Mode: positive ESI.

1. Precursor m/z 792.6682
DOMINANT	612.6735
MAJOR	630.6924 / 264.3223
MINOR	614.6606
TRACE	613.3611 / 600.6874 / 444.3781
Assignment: Composition C48H90NO7+; not identified further. This scan alone may not settle the call. Retention 23.5 min.

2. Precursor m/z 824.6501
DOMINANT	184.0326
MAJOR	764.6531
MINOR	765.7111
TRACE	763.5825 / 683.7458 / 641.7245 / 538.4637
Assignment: Best ion formula, uncertain: C48H91NO7P+. Retention 23.0 min.

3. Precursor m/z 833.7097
DOMINANT	184.0730 [C5H15NO4P+]
TRACE	124.9996
Assignment: Tentatively the lipid PC O-39:1 (C47H94NO7P, [M+NH4]+). This scan alone may not settle the call. Retention 23.7 min.

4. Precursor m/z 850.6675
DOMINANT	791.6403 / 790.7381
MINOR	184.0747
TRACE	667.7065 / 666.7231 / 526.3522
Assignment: Best ion formula, uncertain: C50H93NO7P+. This scan alone may not settle the call. Much of the strong signal is not assigned to this ion. Retention 23.9 min.

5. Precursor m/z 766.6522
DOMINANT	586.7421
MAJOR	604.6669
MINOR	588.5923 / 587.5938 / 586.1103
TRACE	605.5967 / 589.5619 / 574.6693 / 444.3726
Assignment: Best ion formula, uncertain: C46H88NO7+. Much of the strong signal is not assigned to this ion. Retention 23.5 min.

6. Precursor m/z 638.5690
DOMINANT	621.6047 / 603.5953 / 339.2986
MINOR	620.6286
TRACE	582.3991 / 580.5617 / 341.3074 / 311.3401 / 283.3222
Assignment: Likely inorganic or metal-containing ion. Retention 23.4 min.

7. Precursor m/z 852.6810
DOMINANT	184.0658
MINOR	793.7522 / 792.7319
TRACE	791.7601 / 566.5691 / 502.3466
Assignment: Best ion formula, uncertain: C50H95NO7P+. This scan alone may not settle the call. Retention 24.0 min.

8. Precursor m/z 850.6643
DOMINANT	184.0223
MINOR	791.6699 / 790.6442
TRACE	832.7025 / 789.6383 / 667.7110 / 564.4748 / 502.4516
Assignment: Best ion formula, uncertain: C50H93NO7P+. Retention 23.1 min.

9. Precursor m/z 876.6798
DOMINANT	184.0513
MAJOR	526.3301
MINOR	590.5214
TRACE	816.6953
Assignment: Likely the lipid PC O-44:6 (C52H94NO7P, [M+H]+). This scan alone may not settle the call. Retention 23.8 min.

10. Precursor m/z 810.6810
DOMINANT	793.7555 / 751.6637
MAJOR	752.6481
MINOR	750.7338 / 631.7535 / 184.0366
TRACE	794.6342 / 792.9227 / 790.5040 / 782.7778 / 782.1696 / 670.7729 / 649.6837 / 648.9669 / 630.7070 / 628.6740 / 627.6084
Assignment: Best ion formula, uncertain: C48H92NO8+. This scan alone may not settle the call. Retention 23.5 min.

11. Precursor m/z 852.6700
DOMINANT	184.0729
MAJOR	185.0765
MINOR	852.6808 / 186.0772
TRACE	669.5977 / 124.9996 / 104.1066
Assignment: Likely the lipid PC O-42:5 (C50H92NO7P, [M+H]+). What was isolated is the M+2 isotope of that ion. Retention 22.9 min.

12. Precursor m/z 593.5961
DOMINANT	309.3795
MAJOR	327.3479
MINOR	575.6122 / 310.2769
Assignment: Best ion formula, uncertain: C38H77N2O2+. This scan alone may not settle the call. Much of the strong signal is not assigned to this ion. Retention 24.0 min.

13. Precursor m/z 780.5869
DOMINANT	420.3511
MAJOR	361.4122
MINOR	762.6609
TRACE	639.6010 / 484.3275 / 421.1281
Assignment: Likely the lipid PE 40:3 (C45H84NO8P, [M+H-H2O]+). Retention 23.1 min.

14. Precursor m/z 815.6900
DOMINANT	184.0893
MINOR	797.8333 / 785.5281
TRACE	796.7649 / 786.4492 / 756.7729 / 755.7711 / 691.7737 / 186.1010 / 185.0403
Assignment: Best ion formula, uncertain: C47H94N2O6P+. What was isolated is the M+2 isotope of that ion. Retention 23.9 min.

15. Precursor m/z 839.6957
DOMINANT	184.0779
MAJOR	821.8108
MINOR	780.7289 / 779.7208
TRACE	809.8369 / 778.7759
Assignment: Best ion formula, uncertain: C49H96N2O6P+. This scan alone may not settle the call. Much of the strong signal is not assigned to this ion. Retention 23.3 min.

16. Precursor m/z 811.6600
DOMINANT	752.5913 [C42H84NNaO6P+ loss of C3H9N] / 628.5983 [C40H79NNaO2+]
MAJOR	811.6644 [C45H93N2NaO6P+ precursor]
MINOR	184.0729 / 146.9815 [C2H5NaO4P+]
TRACE	753.6035 / 751.5735 / 629.6093 / 627.5876 / 606.6171
Assignment: Likely the lipid SM 40:0;O2 (C45H93N2O6P, [M+Na]+). Retention 23.7 min.

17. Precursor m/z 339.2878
DOMINANT	339.2884 [C21H39O3+ precursor]
MINOR	265.2521 [C18H33O+ loss of C3H6O2] / 247.2416 [C18H31+ loss of C3H8O3] / 149.1322 [C11H17+] / 135.1166 [C10H15+] / 123.1166 [C9H15+] / 121.1009 [C9H13+] / 111.1164 [C8H15+] / 109.1008 [C8H13+] / 107.0851 [C8H11+] / 97.1007 [C7H13+] / 95.0851 [C7H11+]
TRACE	205.1948 [C15H25+] / 191.1793 [C14H23+] / 181.1578 [C12H21O+] / 177.1632 [C13H21+] / 167.1429 [C11H19O+] / 165.1632 [C12H21+] / 163.1478 [C12H19+] / 153.1271 [C10H17O+] / 151.1480 [C11H19+] / 139.1114 [C9H15O+] / 137.1322 [C10H17+] / 125.1325 [C9H17+] / 125.0959 [C8H13O+] / 111.0799 [C7H11O+] / 97.0643 [C6H9O+] / 93.0694 [C7H9+]
Assignment: Ion C21H39O3+, likely [M+H-H2O]+ of C21H40O4; structure open. Retention 23.4 min.

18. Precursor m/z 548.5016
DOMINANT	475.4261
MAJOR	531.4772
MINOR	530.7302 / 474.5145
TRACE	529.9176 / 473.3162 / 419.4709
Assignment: Composition C35H66NO3+; not identified further. This scan alone may not settle the call. Much of the strong signal is not assigned to this ion. Retention 23.5 min.

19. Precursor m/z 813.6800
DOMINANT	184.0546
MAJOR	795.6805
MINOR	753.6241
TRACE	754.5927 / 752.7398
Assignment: Best ion formula, uncertain: C47H94N2O6P+. This scan alone may not settle the call. Much of the strong signal is not assigned to this ion. Retention 23.6 min.

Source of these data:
Source: Homo sapiens
Instrument: LTQ Velos ETD
Sample: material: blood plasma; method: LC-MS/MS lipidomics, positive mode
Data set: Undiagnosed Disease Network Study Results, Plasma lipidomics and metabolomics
